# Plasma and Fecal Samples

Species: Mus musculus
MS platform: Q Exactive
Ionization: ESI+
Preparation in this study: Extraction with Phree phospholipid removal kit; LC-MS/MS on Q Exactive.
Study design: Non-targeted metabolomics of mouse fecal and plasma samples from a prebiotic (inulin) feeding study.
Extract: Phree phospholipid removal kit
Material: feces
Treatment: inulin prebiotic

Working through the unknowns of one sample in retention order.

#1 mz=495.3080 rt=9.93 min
81.0706 9 C6H9+
95.0861 10 C7H11+
97.1018 5 C7H13+
98.9847 58 H4O4P+
109.1017 6 C8H13+
155.0106 100 C3H8O5P+
173.0211 21 C3H10O6P+
229.0473 14 C6H14O7P+
Interpretation: Likely formula C24H47O8P ([M+H]+, ion C24H48O8P+). Likely class: Glycerophospholipids. (p = 0.99)

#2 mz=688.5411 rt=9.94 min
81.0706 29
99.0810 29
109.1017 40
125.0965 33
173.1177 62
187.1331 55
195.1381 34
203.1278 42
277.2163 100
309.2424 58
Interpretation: Low-mass fragments fit 173.1177 C9H17O3+, 125.0965 C8H13O+, 109.1017 C8H13+, 99.0810 C6H11O+, 81.0706 C6H9+. No formula scored well. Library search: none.

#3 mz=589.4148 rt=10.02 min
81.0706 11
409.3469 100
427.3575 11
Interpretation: Low-mass fragments fit 81.0706 C6H9+. Candidate ion formulas, none certain: C32H61O7S+ (score 0.32, explains 92%). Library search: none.

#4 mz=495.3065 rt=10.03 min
81.0706 10 C6H9+
83.0862 5 C6H11+
95.0861 12 C7H11+
97.1018 6 C7H13+
98.9847 53 H4O4P+
105.0704 17 C8H9+
109.1016 7 C8H13+
155.0106 100 C3H8O5P+
173.0212 20 C3H10O6P+
229.0474 13 C6H14O7P+
Interpretation: Likely formula C24H47O8P ([M+H]+, ion C24H48O8P+). Likely class: Glycerophospholipids. (p = 0.96)

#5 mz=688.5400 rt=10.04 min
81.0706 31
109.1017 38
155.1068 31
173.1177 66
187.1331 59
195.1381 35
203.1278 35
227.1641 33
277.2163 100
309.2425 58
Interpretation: Low-mass fragments fit 173.1177 C9H17O3+, 109.1017 C8H13+, 81.0706 C6H9+. No formula scored well. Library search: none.

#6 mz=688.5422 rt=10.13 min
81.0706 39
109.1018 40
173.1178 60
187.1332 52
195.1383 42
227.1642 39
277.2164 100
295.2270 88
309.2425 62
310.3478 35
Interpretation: Low-mass fragments fit 173.1178 C9H17O3+, 109.1018 C8H13+, 81.0706 C6H9+. Candidate ion formulas, none certain: C42H75NO4P+ (score 0.15, explains 100%). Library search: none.

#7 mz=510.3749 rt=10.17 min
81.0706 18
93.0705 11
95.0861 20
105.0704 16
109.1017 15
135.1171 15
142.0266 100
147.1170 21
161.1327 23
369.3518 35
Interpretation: Low-mass fragments fit 161.1327 C12H17+, 147.1170 C11H15+, 135.1171 C10H15+, 109.1017 C8H13+, 105.0704 C8H9+, 95.0861 C7H11+, 93.0705 C7H9+, 81.0706 C6H9+. No formula scored well. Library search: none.

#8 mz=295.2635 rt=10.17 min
81.0705 69 C6H9+
83.0862 65 C6H11+
95.0861 71 C7H11+
97.1017 67 C7H13+
109.1016 53 C8H13+
121.1015 38 C9H13+
133.1014 45 C10H13+
147.1170 36 C11H15+
245.2265 100 C18H29+ (loss of CH6O2)
263.2371 82 C18H31O+ (loss of CH4O)
Interpretation: Likely formula C19H34O2 ([M+H]+, ion C19H35O2+). Likely class: Fatty Acyls. (p = 0.83)

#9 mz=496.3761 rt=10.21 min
75.0448 100 C3H7O2+
85.1019 41 C6H13+
97.1018 14 C7H13+
98.9848 75 H4O4P+
142.0267 19 C2H9NO4P+
155.0106 31 C3H8O5P+
173.0213 26 C3H10O6P+
355.3575 34 C23H47O2+
453.3344 73 C23H50O6P+ (loss of C2H5N)
478.3627 15
Interpretation: Tentatively the lipid LPE O-20:0 (C25H54NO6P, [M+H]+). (p = 0.57)

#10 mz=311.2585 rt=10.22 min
81.0705 73 C6H9+
93.0705 19 C7H9+
95.0861 82 C7H11+
99.0810 44 C6H11O+
109.1016 43 C8H13+
121.1015 31 C9H13+
123.1171 21 C9H15+
147.1169 41 C11H15+
261.2214 32 C18H29O+ (loss of CH6O2)
279.2319 100 C18H31O2+ (loss of CH4O)
Interpretation: Tentatively the lipid FA 18:2;O methyl ester (C19H34O3, [M+H]+). (p = 0.53)

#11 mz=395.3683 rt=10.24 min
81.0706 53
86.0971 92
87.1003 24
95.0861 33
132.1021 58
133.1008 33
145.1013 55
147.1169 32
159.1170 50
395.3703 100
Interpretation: Low-mass fragments fit 159.1170 C12H15+, 147.1169 C11H15+, 145.1013 C11H13+, 133.1008 C10H13+, 132.1021 C6H14NO2+, 95.0861 C7H11+, 86.0971 C5H12N+, 81.0706 C6H9+. Often a marker: 86.0971 (leucine or isoleucine immonium); isomers are possible. No formula scored well. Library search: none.

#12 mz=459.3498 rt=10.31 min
81.0706 11 C6H9+
95.0861 12 C7H11+
147.1170 11 C11H15+
149.0962 11 C10H13O+
165.0912 100 C10H13O2+
177.0912 10 C11H13O2+
205.1225 15 C13H17O2+
325.2526 20 C23H33O+
371.2583 11 C24H35O3+ (loss of C5H12O)
441.3366 17 C29H45O3+ (loss of H2O)
Interpretation: Likely formula C29H46O4 ([M+H]+, ion C29H47O4+). Likely class: Prenol lipids. (p = 0.72).
Candidates for C29H46O4 [M+H]+, with the chance of each: CC(=CCCC(C)CCCC(C)CCCC1(C)CCc2c(C)c(O)c(C)c(C)c2O1)C(=O)O (in silico) (0.14); Cc1c(C)c2c(c(C=O)c1O)CCC(C)(C(=O)CCC(C)CCCC(C)CCCC(C)C)O2 (0.10); other (0.76)

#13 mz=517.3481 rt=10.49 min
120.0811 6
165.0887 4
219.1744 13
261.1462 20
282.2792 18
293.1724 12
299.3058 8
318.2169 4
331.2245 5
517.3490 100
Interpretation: Low-mass fragments fit 120.0811 C8H10N+. Often a marker: 120.0811 (phenylalanine immonium); isomers are possible. Candidate ion formulas, none certain: C26H49N2O8+ (score 0.29, explains 75%). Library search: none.

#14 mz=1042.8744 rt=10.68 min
83.0862 15 C6H11+
85.1018 100 C6H13+
97.1018 20 C7H13+
99.1174 18 C7H15+
111.1172 13 C8H15+
113.1329 9 C8H17+
117.0914 37 C6H13O2+
253.2889 11 C18H37+
311.3309 14 C21H43O+
369.3729 17 C24H49O2+
Interpretation: Likely formula C57H116O14 ([M+NH4]+, ion C57H120NO14+). This scan alone may not settle the call. (p = 0.74).
Candidates for C57H116O14 [M+NH4]+, with the chance of each: CCCCCCCCCCCCCCCCCCOCC(C)OCC(C)OCC(C)OCC(C)OCC(C)OCC(C)OCC(C)OCC(C)OCC(C)OCC(C)OCC(C)OCC(C)OCC(C)O (in silico) (0.13); other (0.87)

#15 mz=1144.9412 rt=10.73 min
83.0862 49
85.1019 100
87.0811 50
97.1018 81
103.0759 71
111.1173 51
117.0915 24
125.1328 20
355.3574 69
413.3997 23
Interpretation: Low-mass fragments fit 125.1328 C9H17+, 117.0915 C6H13O2+, 111.1173 C8H15+, 103.0759 C5H11O2+, 97.1018 C7H13+, 87.0811 C5H11O+, 85.1019 C6H13+, 83.0862 C6H11+. No formula scored well. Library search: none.

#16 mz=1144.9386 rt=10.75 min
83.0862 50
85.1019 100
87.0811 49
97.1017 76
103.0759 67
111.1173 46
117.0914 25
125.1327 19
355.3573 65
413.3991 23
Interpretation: Low-mass fragments fit 125.1327 C9H17+, 117.0914 C6H13O2+, 111.1173 C8H15+, 103.0759 C5H11O2+, 97.1017 C7H13+, 87.0811 C5H11O+, 85.1019 C6H13+, 83.0862 C6H11+. No formula scored well. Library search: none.

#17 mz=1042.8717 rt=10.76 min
83.0863 14 C6H11+
85.1018 100 C6H13+
97.1018 23 C7H13+
99.1174 20 C7H15+
111.1173 14 C8H15+
113.1329 11 C8H17+
117.0914 37 C6H13O2+
253.2890 12 C18H37+
311.3307 16 C21H43O+
369.3729 19 C24H49O2+
Interpretation: Likely formula C57H116O14 ([M+NH4]+, ion C57H120NO14+). This scan alone may not settle the call. (p = 0.74).
Candidates for C57H116O14 [M+NH4]+, with the chance of each: CCCCCCCCCCCCCCCCCCOCC(C)OCC(C)OCC(C)OCC(C)OCC(C)OCC(C)OCC(C)OCC(C)OCC(C)OCC(C)OCC(C)OCC(C)OCC(C)O (in silico) (0.13); other (0.87)

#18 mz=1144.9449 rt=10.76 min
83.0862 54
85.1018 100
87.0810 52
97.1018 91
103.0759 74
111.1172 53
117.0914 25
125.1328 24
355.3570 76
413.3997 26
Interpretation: Low-mass fragments fit 125.1328 C9H17+, 117.0914 C6H13O2+, 111.1172 C8H15+, 103.0759 C5H11O2+, 97.1018 C7H13+, 87.0810 C5H11O+, 85.1018 C6H13+, 83.0862 C6H11+. No formula scored well. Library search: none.

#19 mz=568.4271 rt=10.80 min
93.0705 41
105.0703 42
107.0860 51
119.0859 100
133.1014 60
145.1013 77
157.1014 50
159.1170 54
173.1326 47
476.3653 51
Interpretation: Low-mass fragments fit 173.1326 C13H17+, 159.1170 C12H15+, 157.1014 C12H13+, 145.1013 C11H13+, 133.1014 C10H13+, 119.0859 C9H11+, 107.0860 C8H11+, 105.0703 C8H9+, 93.0705 C7H9+. Candidate ion formulas, none certain: C38H54N3O+ (score 0.16, explains 100%). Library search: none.

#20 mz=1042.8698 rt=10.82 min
83.0862 13 C6H11+
85.1019 100 C6H13+
97.1018 23 C7H13+
99.1174 17 C7H15+
111.1172 14 C8H15+
113.1330 10 C8H17+
117.0914 39 C6H13O2+
253.2890 10 C18H37+
311.3318 15 C21H43O+
369.3731 16 C24H49O2+
Interpretation: Likely formula C57H116O14 ([M+NH4]+, ion C57H120NO14+). (p = 0.78).
Candidates for C57H116O14 [M+NH4]+, with the chance of each: CCCCCCCCCCCCCCCCCCOCC(C)OCC(C)OCC(C)OCC(C)OCC(C)OCC(C)OCC(C)OCC(C)OCC(C)OCC(C)OCC(C)OCC(C)OCC(C)O (in silico) (0.18); other (0.82)

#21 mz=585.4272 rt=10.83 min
93.0705 49 C7H9+
95.0861 46 C7H11+
107.0861 53 C8H11+
119.0859 98 C9H11+
121.1016 67 C9H13+
133.1014 60 C10H13+
145.1014 71 C11H13+
159.1171 51 C12H15+
167.1069 56 C10H15O2+
299.1392 100
Interpretation: Tentatively Antheraxanthin, CC(C=CC=C(C)C=CC1=C(C)CC(O)CC1(C)C)=CC=CC=C(C)C=CC=C(C)C=CC12OC1(C)CC(O)CC2(C)C (C40H56O3, [M+H]+). Likely class: Prenol lipids. (p = 0.52).
Candidates for C40H56O3 [M+H]+, with the chance of each: Antheraxanthin, CC(C=CC=C(C)C=CC1=C(C)CC(O)CC1(C)C)=CC=CC=C(C)C=CC=C(C)C=CC12OC1(C)CC(O)CC2(C)C (0.52); Flavoxanthin, CC(C=CC=C(C)C=CC1C(C)=CC(O)CC1(C)C)=CC=CC=C(C)C=CC=C(C)C1C=C2C(C)(C)CC(O)CC2(C)O1 (0.14); CC(C=CC=C(C)C=CC1C(C)=CC(O)CC1(C)C)=CC=CC=C(C)C=CC=C(C)C=CC1(O)C(C)=CC(O)CC1(C)C (0.07); other (0.27)

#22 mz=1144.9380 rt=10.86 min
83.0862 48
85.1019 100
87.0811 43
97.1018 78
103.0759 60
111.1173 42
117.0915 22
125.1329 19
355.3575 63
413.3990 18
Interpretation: Low-mass fragments fit 125.1329 C9H17+, 117.0915 C6H13O2+, 111.1173 C8H15+, 103.0759 C5H11O2+, 97.1018 C7H13+, 87.0811 C5H11O+, 85.1019 C6H13+, 83.0862 C6H11+. No formula scored well. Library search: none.

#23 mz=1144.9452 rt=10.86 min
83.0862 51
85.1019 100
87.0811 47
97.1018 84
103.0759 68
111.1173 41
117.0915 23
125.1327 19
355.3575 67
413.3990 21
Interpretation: Low-mass fragments fit 125.1327 C9H17+, 117.0915 C6H13O2+, 111.1173 C8H15+, 103.0759 C5H11O2+, 97.1018 C7H13+, 87.0811 C5H11O+, 85.1019 C6H13+, 83.0862 C6H11+. No formula scored well. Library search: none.

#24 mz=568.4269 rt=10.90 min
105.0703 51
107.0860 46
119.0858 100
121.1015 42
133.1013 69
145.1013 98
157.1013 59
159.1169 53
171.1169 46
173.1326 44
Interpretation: Low-mass fragments fit 173.1326 C13H17+, 171.1169 C13H15+, 159.1169 C12H15+, 157.1013 C12H13+, 145.1013 C11H13+, 133.1013 C10H13+, 121.1015 C9H13+, 119.0858 C9H11+, 107.0860 C8H11+, 105.0703 C8H9+. Candidate ion formulas, none certain: C38H54N3O+ (score 0.16, explains 100%). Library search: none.

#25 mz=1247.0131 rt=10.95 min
83.0862 7 C6H11+
85.1019 31 C6H13+
87.0447 12 C4H7O2+
89.0604 100
97.1017 10 C7H13+
111.1173 6 C8H15+
117.0914 8 C6H13O2+
131.1070 20 C7H15O2+
341.3416 15 C22H45O2+
399.3838 11 C25H51O3+
Interpretation: Ion formula probably C78H136NO10+.

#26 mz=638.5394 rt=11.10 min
81.0706 96 C6H9+
95.0861 100 C7H11+
109.1017 52 C8H13+
121.1015 25 C9H13+
123.1172 37 C9H15+
137.1326 27 C10H17+
243.2110 24 C18H27+
261.2216 25 C18H29O+
293.2477 84 C19H33O2+
489.3939 26
Interpretation: Likely formula C38H68O6 ([M+NH4]+, ion C38H72NO6+). (p = 0.79)

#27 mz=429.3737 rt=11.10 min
81.0705 11 C6H9+
95.0861 10 C7H11+
109.1016 6 C8H13+
157.1013 4 C12H13+
159.1169 6 C12H15+
165.0911 10 C10H13O2+
175.1118 8 C12H15O+
393.3517 6 C29H45+ (loss of 2 H2O)
411.3624 11 C29H47O+ (loss of H2O)
429.3728 100 C29H49O2+ precursor
Interpretation: [M+H]+ of C29H48O2; a weak lead is CCC(CCC(C)C1CCC2C3C(=O)C=C4CC(O)CCC4(C)C3CCC12C)C(C)C or something close to it. Likely class: Steroids and steroid derivatives. (p = 0.51).
Candidates for C29H48O2 [M+H]+, with the chance of each: CCC(CCC(C)C1CCC2C3C(=O)C=C4CC(O)CCC4(C)C3CCC12C)C(C)C (0.36); Stigmastane-3,6-dione, CCC(CCC(C)C1CCC2C3CC(=O)C4CC(=O)CCC4(C)C3CCC12C)C(C)C (0.05); CCC(CCC(C)C1CCC2C3C(C=O)=C4CC(O)CCC4(C)C3CCC12C)C(C)C (0.05); CCC(CCC(C)C1CCC2C3C(=O)C(=O)C4CCCCC4(C)C3CCC12C)C(C)C (0.04); CC(C)C(CCO)CCC(C)C1CCC2C3C(=O)C=C4CCCCC4(C)C3CCC12C (0.03); other (0.47)

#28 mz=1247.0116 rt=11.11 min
83.0862 6 C6H11+
85.1019 30 C6H13+
87.0447 11 C4H7O2+
89.0604 100
97.1017 9 C7H13+
117.0915 6 C6H13O2+
131.1069 21 C7H15O2+
147.1019 6 C7H15O3+
341.3416 14 C22H45O2+
399.3835 13 C25H51O3+
Interpretation: Ion formula probably C78H136NO10+.

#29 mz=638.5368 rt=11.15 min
81.0706 96 C6H9+
93.0705 30 C7H9+
95.0861 100 C7H11+
107.0860 29 C8H11+
109.1017 50 C8H13+
121.1016 31 C9H13+
123.1172 31 C9H15+
135.1171 26 C10H15+
293.2478 72 C19H33O2+
403.3578 28 C27H47O2+
Interpretation: Likely formula C38H68O6 ([M+NH4]+, ion C38H72NO6+). (p = 0.79)

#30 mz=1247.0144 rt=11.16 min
83.0863 6 C6H11+
85.1019 28 C6H13+
87.0447 12 C4H7O2+
89.0604 100
97.1018 10 C7H13+
117.0914 7 C6H13O2+
131.1070 21 C7H15O2+
147.1019 5 C7H15O3+
341.3415 15 C22H45O2+
399.3838 11 C25H51O3+
Interpretation: Ion formula probably C78H136NO10+.
